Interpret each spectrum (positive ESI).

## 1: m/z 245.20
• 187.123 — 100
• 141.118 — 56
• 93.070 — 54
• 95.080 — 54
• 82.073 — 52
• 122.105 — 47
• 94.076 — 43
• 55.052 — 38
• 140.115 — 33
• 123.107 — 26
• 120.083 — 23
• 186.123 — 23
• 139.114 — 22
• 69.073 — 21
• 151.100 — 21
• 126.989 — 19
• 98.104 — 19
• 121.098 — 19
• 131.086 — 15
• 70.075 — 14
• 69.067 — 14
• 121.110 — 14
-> Reads as inorganic or metal-containing ion. A better scan would help confirm this. Retention time: 10.0 min.

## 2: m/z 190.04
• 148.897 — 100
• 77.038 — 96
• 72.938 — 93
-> Reads as inorganic or metal-containing ion. A better scan would help confirm this. Retention time: 10.0 min.

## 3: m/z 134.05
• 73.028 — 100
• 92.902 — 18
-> Reads as inorganic or metal-containing ion. A better scan would help confirm this. Retention time: 10.0 min.

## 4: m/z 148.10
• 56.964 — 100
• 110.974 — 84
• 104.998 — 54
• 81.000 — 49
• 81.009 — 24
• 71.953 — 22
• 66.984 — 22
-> Reads as inorganic or metal-containing ion. A better scan would help confirm this. Retention time: 10.0 min.

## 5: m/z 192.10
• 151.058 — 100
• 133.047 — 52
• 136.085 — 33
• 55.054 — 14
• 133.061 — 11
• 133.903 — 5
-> Reads as inorganic or metal-containing ion. A better scan would help confirm this. Retention time: 10.0 min.

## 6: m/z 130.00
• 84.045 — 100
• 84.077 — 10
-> Reads as inorganic or metal-containing ion. A better scan would help confirm this. Retention time: 10.0 min.

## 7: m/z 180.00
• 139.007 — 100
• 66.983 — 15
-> Reads as inorganic or metal-containing ion. A better scan would help confirm this. Retention time: 10.0 min.

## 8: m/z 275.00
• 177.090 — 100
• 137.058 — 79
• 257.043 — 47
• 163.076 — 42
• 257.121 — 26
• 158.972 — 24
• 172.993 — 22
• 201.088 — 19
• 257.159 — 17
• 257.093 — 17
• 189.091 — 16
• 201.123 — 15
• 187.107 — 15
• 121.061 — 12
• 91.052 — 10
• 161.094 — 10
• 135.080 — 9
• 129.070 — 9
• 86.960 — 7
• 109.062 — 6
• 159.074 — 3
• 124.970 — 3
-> Unknown. Retention time: 10.0 min.

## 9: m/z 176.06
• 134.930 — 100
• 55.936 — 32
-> Reads as inorganic or metal-containing ion. A better scan would help confirm this. Retention time: 10.0 min.

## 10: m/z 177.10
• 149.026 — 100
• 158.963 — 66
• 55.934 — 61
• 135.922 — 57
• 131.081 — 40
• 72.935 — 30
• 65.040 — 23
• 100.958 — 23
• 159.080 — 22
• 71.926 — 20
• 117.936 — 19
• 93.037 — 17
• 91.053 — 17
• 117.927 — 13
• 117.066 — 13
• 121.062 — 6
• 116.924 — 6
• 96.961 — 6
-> Reads as inorganic or metal-containing ion. A better scan would help confirm this. Retention time: 10.0 min.

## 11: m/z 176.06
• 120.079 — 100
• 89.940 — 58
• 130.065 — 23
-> Reads as inorganic or metal-containing ion. A better scan would help confirm this. Retention time: 10.1 min.

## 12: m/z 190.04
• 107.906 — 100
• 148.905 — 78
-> Reads as inorganic or metal-containing ion. A better scan would help confirm this. Retention time: 10.1 min.

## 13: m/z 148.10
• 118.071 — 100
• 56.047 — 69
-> Reads as inorganic or metal-containing ion. A better scan would help confirm this. Retention time: 10.1 min.

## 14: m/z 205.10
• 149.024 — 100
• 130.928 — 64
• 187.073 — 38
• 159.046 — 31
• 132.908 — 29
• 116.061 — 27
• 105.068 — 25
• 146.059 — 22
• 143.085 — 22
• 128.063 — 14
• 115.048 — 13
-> Reads as inorganic or metal-containing ion. A better scan would help confirm this. Retention time: 10.1 min.

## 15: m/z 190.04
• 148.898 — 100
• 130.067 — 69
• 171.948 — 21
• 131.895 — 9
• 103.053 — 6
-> Reads as inorganic or metal-containing ion. A better scan would help confirm this. Retention time: 10.2 min.

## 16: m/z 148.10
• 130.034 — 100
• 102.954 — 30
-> Reads as inorganic or metal-containing ion. A better scan would help confirm this. Retention time: 10.3 min.

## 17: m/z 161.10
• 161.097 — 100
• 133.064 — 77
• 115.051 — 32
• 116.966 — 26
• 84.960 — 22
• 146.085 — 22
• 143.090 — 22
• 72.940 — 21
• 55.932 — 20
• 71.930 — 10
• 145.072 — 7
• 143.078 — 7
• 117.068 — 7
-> Reads as inorganic or metal-containing ion. A better scan would help confirm this. Retention time: 10.3 min.

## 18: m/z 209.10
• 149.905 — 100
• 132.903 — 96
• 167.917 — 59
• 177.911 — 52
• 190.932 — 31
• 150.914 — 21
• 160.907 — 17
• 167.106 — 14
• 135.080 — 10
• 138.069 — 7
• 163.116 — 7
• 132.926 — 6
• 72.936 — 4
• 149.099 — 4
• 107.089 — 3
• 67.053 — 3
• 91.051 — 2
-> Reads as inorganic or metal-containing ion. Retention time: 10.3 min.

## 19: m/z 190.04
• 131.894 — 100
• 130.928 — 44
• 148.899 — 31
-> Reads as inorganic or metal-containing ion. A better scan would help confirm this. Retention time: 10.3 min.

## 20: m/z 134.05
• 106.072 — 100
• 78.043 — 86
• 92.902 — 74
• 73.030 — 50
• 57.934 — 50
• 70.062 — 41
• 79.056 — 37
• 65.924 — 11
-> Reads as inorganic or metal-containing ion. A better scan would help confirm this. Retention time: 10.3 min.

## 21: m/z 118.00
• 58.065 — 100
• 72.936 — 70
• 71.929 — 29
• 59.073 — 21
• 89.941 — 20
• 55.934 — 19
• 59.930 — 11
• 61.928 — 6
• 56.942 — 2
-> Reads as inorganic or metal-containing ion. The spectrum may be mixed. Retention time: 10.3 min.

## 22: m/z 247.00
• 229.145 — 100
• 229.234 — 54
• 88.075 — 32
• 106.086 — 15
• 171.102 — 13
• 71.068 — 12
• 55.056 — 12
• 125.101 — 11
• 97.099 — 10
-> Unassigned. Retention time: 10.4 min.

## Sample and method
Source: Mus musculus
MS platform: ABI Sciex 5600 TripleTOF
Preparation in this study: Serum extracted with 4 volumes cold methanol with deuterated internal standards, dried, redissolved in 10% acetonitrile; reversed-phase UPLC BEH C18, ABI Sciex 5600 TripleTOF.
Treatment: none (chow diet)
Genotype: wild type
Material: serum
Run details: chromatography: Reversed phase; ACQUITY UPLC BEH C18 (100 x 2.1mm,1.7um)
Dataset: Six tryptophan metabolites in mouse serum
